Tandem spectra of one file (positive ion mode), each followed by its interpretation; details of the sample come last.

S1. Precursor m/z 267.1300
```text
120.0809 ... 999 C8H10N+;
120.0445 ... 825 C7H6NO+;
267.1329 ... 661 precursor;
84.0809 ... 351 C5H10N+;
122.0714 ... 285;
155.0429 ... 263 C4H8N2NaO3+;
150.0776 ... 263;
124.0870 ... 262;
70.0654 ... 216 C4H8N+;
123.0442 ... 195 C7H7O2+
```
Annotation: Ion formula probably C11H20N2NaO4+. This ion alone may not settle the call. RT = 0.6 min

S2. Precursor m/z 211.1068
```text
110.0601 ... 999 C6H8NO+;
164.1072 ... 675;
184.0968 ... 614 C9H14NO3+;
169.0972 ... 607 C8H13N2O2+;
127.0866 ... 586 C6H11N2O+;
151.0868 ... 369 C8H11N2O+;
152.0708 ... 349 C8H10NO2+;
109.0761 ... 288 C6H9N2+;
182.0814 ... 207 C9H12NO3+;
82.0653 ... 199 C5H8N+
```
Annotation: Ion C10H15N2O3+, likely [M+H]+ of C10H14N2O3; structure open. RT = 0.6 min

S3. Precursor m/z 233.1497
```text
74.0604 ... 999 C3H8NO+;
132.1020 ... 345 C6H14NO2+;
187.1442 ... 277 C9H19N2O2+;
86.0966 ... 257 C5H12N+;
233.1495 ... 158 precursor;
56.0500 ... 83 C3H6N+;
132.0114 ... 71;
101.0709 ... 56 C4H9N2O+;
215.1393 ... 55 C10H19N2O3+;
70.0655 ... 52 C4H8N+
```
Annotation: Ion C10H21N2O4+, likely [M+H]+ of C10H20N2O4; structure open. RT = 0.6 min.
Candidates for C10H20N2O4 [M+H]+, with the chance of each: Threonylleucine, CC(C)CC(NC(=O)C(N)C(C)O)C(=O)O, p=0.30 | Thr-Ile, CCC(C)C(NC(=O)C(N)C(C)O)C(=O)O, p=0.10 | not listed, p=0.60

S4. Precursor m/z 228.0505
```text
212.0918 ... 999;
139.0390 ... 763 C7H7O3+;
228.0504 ... 634 precursor;
116.0706 ... 511;
154.0500 ... 362 C7H8NO3+;
184.0967 ... 351;
182.0448 ... 292 C8H8NO4+;
70.0654 ... 260;
138.0550 ... 222 C7H8NO2+;
84.0445 ... 206 C4H6NO+
```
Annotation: Ion C9H10NO6+, likely [M+H]+ of C9H9NO6; structure open. RT = 0.6 min

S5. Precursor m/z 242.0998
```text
242.1001 ... 999 precursor;
86.0965 ... 290 C5H12N+;
197.1287 ... 211;
84.0446 ... 174 C4H6NO+;
83.0606 ... 166;
224.0910 ... 143 C9H15NNaO4+;
84.0809 ... 116 C5H10N+;
132.1020 ... 112 C6H14NO2+;
70.0655 ... 112 C4H8N+;
153.0526 ... 95 C6H10NaO3+
```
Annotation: [M+Na]+ of C9H17NO5, probably pantothenic acid, CC(C)(CO)C(O)C(=O)NCCC(=O)O. RT = 0.6 min.
Candidates for C9H17NO5 [M+Na]+, with the chance of each: pantothenic acid, CC(C)(CO)C(O)C(=O)NCCC(=O)O, p=0.73 | not listed, p=0.27

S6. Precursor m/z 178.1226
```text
178.1227 ... 999 precursor;
119.0492 ... 414 C8H7O+;
58.0656 ... 188 C3H8N+;
91.0542 ... 100 C7H7+;
128.9507 ... 56;
120.0525 ... 36;
146.9613 ... 32;
172.9525 ... 32;
135.9454 ... 26;
150.0551 ... 25
```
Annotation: [M]+ of C11H16NO; a weak lead is trimethyl(phenacyl)azanium, C[N+](C)(C)CC(=O)c1ccccc1 or something close to it. RT = 0.6 min.
Candidates for C11H16NO [M]+, with the chance of each: trimethyl(phenacyl)azanium, C[N+](C)(C)CC(=O)c1ccccc1, p=0.44 | not listed, p=0.56

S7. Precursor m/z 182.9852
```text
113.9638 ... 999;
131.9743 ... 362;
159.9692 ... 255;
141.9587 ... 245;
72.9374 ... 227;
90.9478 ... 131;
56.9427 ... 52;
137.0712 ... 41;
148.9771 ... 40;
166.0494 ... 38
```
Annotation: Likely inorganic or metal-containing ion. RT = 0.6 min

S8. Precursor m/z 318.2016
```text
86.0966 ... 999 C5H12N+;
185.1648 ... 446 C10H21N2O+;
72.0811 ... 378 C4H10N+;
84.0809 ... 199 C5H10N+;
143.1180 ... 197 C7H15N2O+;
130.0863 ... 178 C6H12NO2+;
213.1595 ... 176 C11H21N2O2+;
200.1394 ... 163 C9H18N3O2+;
201.1233 ... 143 C9H17N2O3+;
70.0655 ... 112 C4H8N+
```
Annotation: Ion C14H28N3O5+, likely [M+H]+ of C14H27N3O5; structure open. This scan alone may not settle the call. RT = 0.6 min.
Candidates for C14H27N3O5 [M+H]+, with the chance of each: Val-Ile-Ser, CCC(C)C(NC(=O)C(N)C(C)C)C(=O)NC(CO)C(=O)O, p=0.09 | Val-Leu-Ser, CC(C)CC(NC(=O)C(N)C(C)C)C(=O)NC(CO)C(=O)O, p=0.04 | Ile-Val-Ser, CCC(C)C(N)C(=O)NC(C(=O)NC(CO)C(=O)O)C(C)C, p=0.04 | not listed, p=0.83

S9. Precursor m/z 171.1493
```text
148.9771 ... 999;
171.1492 ... 888 precursor;
89.0711 ... 720 C3H9N2O+;
86.0966 ... 509 C5H12N+;
130.9665 ... 485;
72.0448 ... 431 C3H6NO+;
100.1122 ... 283 C6H14N+;
142.1466 ... 220;
125.9611 ... 194;
124.0756 ... 187
```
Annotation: Ion C9H19N2O+, likely [M+H]+ of C9H18N2O; structure open. RT = 0.7 min.
Candidates for C9H18N2O [M+H]+, with the chance of each: 3-Cyclohexyl-1,1-dimethylurea, CN(C)C(=O)NC1CCCCC1, p=0.12 | 1-Cyclohexyl-3-ethylurea, CCNC(=O)NC1CCCCC1, p=0.03 | not listed, p=0.85

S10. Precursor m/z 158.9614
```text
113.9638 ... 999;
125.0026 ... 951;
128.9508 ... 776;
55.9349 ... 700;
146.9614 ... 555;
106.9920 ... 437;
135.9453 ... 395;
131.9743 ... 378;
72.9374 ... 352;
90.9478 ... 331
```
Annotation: Likely inorganic or metal-containing ion. RT = 0.7 min

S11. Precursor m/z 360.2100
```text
86.0965 ... 999 C5H12N+;
185.1651 ... 420 C10H21N2O+;
72.0811 ... 316 C4H10N+;
70.0656 ... 203 C4H8N+;
213.1605 ... 180 C11H21N2O2+;
84.0808 ... 169 C5H10N+;
129.1026 ... 128 C6H13N2O+;
199.1812 ... 115 C11H23N2O+;
130.0500 ... 99 C5H8NO3+;
74.0606 ... 93 C3H8NO+
```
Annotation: Ion C16H30N3O6+, likely [M+H]+ of C16H29N3O6; structure open. This scan alone may not settle the call. RT = 0.7 min.
Candidates for C16H29N3O6 [M+H]+, with the chance of each: Val-Ile-Glu, CCC(C)C(NC(=O)C(N)C(C)C)C(=O)NC(CCC(=O)O)C(=O)O, p=0.04 | Leu-Val-Glu, CC(C)CC(N)C(=O)NC(C(=O)NC(CCC(=O)O)C(=O)O)C(C)C, p=0.03 | Ile-Val-Glu, CCC(C)C(N)C(=O)NC(C(=O)NC(CCC(=O)O)C(=O)O)C(C)C, p=0.03 | not listed, p=0.90

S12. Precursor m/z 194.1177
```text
194.1176 ... 999 precursor;
135.0440 ... 474 C8H7O2+;
58.0656 ... 185 C3H8N+;
133.0284 ... 89;
170.9734 ... 52;
141.9705 ... 47;
138.0662 ... 43;
136.0475 ... 40;
105.0335 ... 36 C7H5O+;
107.0493 ... 31 C7H7O+
```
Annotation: Ion C11H16NO2+, likely [M]+ of C11H16NO2; structure open. RT = 0.7 min.
Candidates for C11H16NO2 [M]+, with the chance of each: (4-carboxyphenyl)methyl-trimethylazanium, C[N+](C)(C)Cc1ccc(C(=O)O)cc1, p=0.53 | (3-carboxyphenyl)methyl-trimethylazanium, C[N+](C)(C)Cc1cccc(C(=O)O)c1, p=0.06 | not listed, p=0.41

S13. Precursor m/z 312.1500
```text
70.0655 ... 999 C4H8N+;
213.1234 ... 837 C10H17N2O3+;
266.1498 ... 710;
312.1542 ... 687 precursor;
116.0705 ... 300 C5H10NO2+;
84.0808 ... 284 C5H10N+;
120.0809 ... 178 C8H10N+;
86.0967 ... 153 C5H12N+;
57.0705 ... 150 C4H9+;
156.0769 ... 147 C6H10N3O2+
```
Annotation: Ion formula probably C12H23N3NaO5+. This ion alone may not settle the call. RT = 0.7 min

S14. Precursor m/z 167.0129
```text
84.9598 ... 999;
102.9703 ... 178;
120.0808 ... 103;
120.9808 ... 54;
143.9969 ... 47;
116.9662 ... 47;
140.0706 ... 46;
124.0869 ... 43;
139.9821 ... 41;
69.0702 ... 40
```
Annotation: Reads as calcium adduct ion (CaC5H7N2O2+). RT = 0.7 min

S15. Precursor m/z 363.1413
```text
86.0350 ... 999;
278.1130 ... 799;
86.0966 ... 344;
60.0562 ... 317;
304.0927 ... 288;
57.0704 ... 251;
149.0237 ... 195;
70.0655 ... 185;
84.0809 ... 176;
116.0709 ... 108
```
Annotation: Low-mass fragments fit 116.0709 C5H10NO2+, 86.0966 C5H12N+, 84.0809 C5H10N+, 70.0655 C4H8N+, 57.0704 C4H9+. No formula scored well. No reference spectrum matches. RT = 0.8 min

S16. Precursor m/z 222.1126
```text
222.1127 ... 999 precursor;
120.0808 ... 603 C8H10N+;
119.0492 ... 478 C8H7O+;
176.1069 ... 431 C11H14NO+;
58.0656 ... 402 C3H8N+;
178.1227 ... 354 C11H16NO+;
90.9767 ... 245;
91.0542 ... 145 C7H7+;
163.0393 ... 133 C9H7O3+;
135.0438 ... 117 C8H7O2+
```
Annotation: Ion C12H16NO3+, likely [M+H]+ of C12H15NO3; structure open. RT = 0.8 min

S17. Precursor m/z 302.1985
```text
102.0914 ... 999 C5H12NO+;
302.1952 ... 681 precursor;
243.1699 ... 606;
86.0965 ... 579 C5H12N+;
84.0811 ... 378 C5H10N+;
219.9693 ... 373;
72.0811 ... 281 C4H10N+;
70.0655 ... 250 C4H8N+;
123.1169 ... 223 C9H15+;
116.0708 ... 175 C5H10NO2+
```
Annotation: Ion formula probably C15H28NO5+. This scan alone may not settle the call. RT = 0.8 min.
Candidates for C15H27NO5 [M+H]+, with the chance of each: CC1(C)CC(OC(=O)CCC(=O)O)CC(C)(C)N1CCO, p=0.34 | CC1(C)CC(O)CC(C)(C)N1CCOC(=O)CCC(=O)O, p=0.03 | not listed, p=0.63

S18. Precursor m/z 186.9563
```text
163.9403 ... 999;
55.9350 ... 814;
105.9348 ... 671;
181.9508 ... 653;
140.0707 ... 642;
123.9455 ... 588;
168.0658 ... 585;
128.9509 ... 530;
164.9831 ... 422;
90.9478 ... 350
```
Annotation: Likely inorganic or metal-containing ion. RT = 0.8 min

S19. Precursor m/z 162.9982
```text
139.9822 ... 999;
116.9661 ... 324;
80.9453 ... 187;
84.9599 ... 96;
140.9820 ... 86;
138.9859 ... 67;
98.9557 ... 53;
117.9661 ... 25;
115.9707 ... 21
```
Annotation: Likely inorganic or metal-containing ion. RT = 0.9 min

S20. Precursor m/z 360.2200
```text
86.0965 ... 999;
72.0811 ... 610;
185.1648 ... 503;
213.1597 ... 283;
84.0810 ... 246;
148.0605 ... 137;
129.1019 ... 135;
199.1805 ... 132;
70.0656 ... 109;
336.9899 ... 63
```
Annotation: Low-mass fragments fit 86.0965 C5H12N+, 84.0810 C5H10N+, 72.0811 C4H10N+, 70.0656 C4H8N+. No formula scored well. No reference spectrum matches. RT = 0.9 min

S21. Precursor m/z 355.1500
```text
147.0588 ... 999;
182.0816 ... 888 C9H12NO3+;
164.0705 ... 718 C9H10NO2+;
224.0892 ... 652;
170.0813 ... 431 C8H12NO3+;
152.0703 ... 360 C8H10NO2+;
110.0713 ... 297;
70.0654 ... 176 C4H8N+;
84.0808 ... 176 C5H10N+;
122.0599 ... 139 C7H8NO+
```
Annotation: Ion C16H23N2O7+, likely [M+H]+ of C16H22N2O7; structure open. This scan alone may not settle the call. RT = 0.9 min

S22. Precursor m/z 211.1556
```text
193.1454 ... 999 C10H17N4+;
211.1562 ... 942 precursor;
120.0807 ... 549 C8H10N+;
110.0713 ... 375 C5H8N3+;
184.0972 ... 369;
127.0979 ... 355 C5H11N4+;
84.0809 ... 334 C5H10N+;
151.1232 ... 290 C9H15N2+;
70.0655 ... 270 C4H8N+;
182.0818 ... 151
```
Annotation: Ion formula probably C10H19N4O+. The call may need more than this one scan. RT = 0.9 min

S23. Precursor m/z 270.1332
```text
270.1333 ... 999 precursor;
140.0704 ... 262 C7H10NO2+;
224.1285 ... 256 C12H18NO3+;
84.0807 ... 161 C5H10N+;
85.0650 ... 140 C5H9O+;
70.0655 ... 132 C4H8N+;
122.0965 ... 88 C8H12N+;
225.1336 ... 43;
148.1127 ... 38 C10H14N+;
110.0709 ... 36
```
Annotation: Ion formula probably C13H20NO5+. RT = 0.9 min

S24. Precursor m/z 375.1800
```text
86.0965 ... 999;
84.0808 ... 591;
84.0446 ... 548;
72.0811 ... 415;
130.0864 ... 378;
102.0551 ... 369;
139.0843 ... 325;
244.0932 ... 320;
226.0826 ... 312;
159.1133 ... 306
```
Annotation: Low-mass fragments fit 102.0551 C4H8NO2+, 86.0965 C5H12N+, 84.0808 C5H10N+, 84.0446 C4H6NO+, 72.0811 C4H10N+. No formula scored well. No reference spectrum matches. RT = 1.0 min

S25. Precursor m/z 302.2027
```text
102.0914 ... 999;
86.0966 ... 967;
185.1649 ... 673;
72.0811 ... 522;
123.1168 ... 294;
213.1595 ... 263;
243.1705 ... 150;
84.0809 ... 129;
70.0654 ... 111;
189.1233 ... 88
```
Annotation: Low-mass fragments fit 86.0966 C5H12N+, 84.0809 C5H10N+, 72.0811 C4H10N+, 70.0654 C4H8N+. No formula scored well. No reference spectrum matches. RT = 1.0 min

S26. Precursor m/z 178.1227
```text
178.1227 ... 999 precursor;
119.0492 ... 467 C8H7O+ from *CC(=O)c1ccccc1;
58.0656 ... 181 C3H8N+ dimethyliminium;
91.0543 ... 108 C7H7+;
128.9507 ... 45;
120.0525 ... 41;
146.9613 ... 29;
135.9454 ... 17;
172.9524 ... 15;
59.0735 ... 14
```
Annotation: [M]+ of C11H16NO, probably trimethyl(phenacyl)azanium, C[N+](C)(C)CC(=O)c1ccccc1. This scan alone may not settle the call. RT = 1.0 min.
Candidates for C11H16NO [M]+, with the chance of each: trimethyl(phenacyl)azanium, C[N+](C)(C)CC(=O)c1ccccc1, p=0.72 | not listed, p=0.28

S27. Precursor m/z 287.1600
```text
84.0809 ... 999 C5H10N+;
130.0863 ... 720 C6H12NO2+;
147.1130 ... 583 C6H15N2O2+;
72.0811 ... 526 C4H10N+;
129.1025 ... 292 C6H13N2O+;
86.0966 ... 290 C5H12N+;
105.0338 ... 221 C7H5O+;
116.0708 ... 202 C5H10NO2+;
70.0655 ... 198 C4H8N+;
223.1457 ... 121 C12H19N2O2+
```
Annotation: Ion C13H23N2O5+, likely [M+H]+ of C13H22N2O5; structure open. RT = 1.0 min

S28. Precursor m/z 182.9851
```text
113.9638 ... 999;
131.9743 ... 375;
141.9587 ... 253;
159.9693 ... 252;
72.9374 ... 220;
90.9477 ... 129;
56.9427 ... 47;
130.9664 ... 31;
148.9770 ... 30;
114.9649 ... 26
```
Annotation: Likely inorganic or metal-containing ion. RT = 1.0 min

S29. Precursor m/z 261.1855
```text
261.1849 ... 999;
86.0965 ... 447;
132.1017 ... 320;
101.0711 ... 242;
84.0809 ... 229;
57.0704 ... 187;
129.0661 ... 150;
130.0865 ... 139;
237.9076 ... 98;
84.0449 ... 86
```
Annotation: Low-mass fragments fit 86.0965 C5H12N+, 84.0809 C5H10N+, 57.0704 C4H9+. No formula scored well. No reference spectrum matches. RT = 1.0 min

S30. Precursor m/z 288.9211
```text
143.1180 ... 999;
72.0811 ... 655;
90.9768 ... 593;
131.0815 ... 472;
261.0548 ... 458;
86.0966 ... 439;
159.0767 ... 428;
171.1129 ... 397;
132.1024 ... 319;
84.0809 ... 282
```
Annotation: Low-mass fragments fit 86.0966 C5H12N+, 84.0809 C5H10N+, 72.0811 C4H10N+. No formula scored well. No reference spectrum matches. RT = 1.1 min

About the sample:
Organism or sample type: Mus musculus
MS platform: Q Exactive
Preparation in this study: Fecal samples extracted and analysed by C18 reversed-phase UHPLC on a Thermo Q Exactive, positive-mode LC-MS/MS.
Sample: treatment: control (no sleep disruption); latitude and longitude as deposited: 42.06 N, 87.67 W; time: day 4 of sleep disruption; method: C18 RP UHPLC, Q Exactive, positive mode; material: feces; medium: regular chow diet; strain: C57BL/6N
Data set: ONR MouseStudy
MassIVE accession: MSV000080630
